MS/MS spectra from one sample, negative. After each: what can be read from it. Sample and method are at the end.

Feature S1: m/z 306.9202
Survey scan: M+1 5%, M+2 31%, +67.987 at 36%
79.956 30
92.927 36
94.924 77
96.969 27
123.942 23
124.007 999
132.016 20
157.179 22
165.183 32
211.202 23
Reads as inorganic or metal-containing ion. This scan alone may not settle the call. Estimated probability 0.78. Retention 0.8 min. CE 30.

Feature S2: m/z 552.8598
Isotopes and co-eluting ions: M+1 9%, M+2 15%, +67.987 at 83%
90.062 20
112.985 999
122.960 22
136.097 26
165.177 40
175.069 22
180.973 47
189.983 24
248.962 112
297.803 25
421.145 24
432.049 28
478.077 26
Reads as inorganic or metal-containing ion. Estimated probability 0.80. Retention 0.8 min. CE 30.

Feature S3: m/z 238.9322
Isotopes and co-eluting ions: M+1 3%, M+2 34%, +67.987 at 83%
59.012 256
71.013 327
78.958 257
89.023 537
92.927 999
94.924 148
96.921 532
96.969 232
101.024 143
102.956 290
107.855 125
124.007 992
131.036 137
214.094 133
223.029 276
Reads as inorganic or metal-containing ion. This scan alone may not settle the call. Estimated probability 0.78. Retention 0.8 min. CE 30.

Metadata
Organism or sample type: Homo sapiens
Mass spectrometer: Thermo Q Exactive Orbitrap
This injection: strain: 5637 bladder cancer cell line; method: negative mode, reversed phase; material: cultured cells; time: 24 h; treatment: normoxia (control); sample source: 5637 cells
Dataset: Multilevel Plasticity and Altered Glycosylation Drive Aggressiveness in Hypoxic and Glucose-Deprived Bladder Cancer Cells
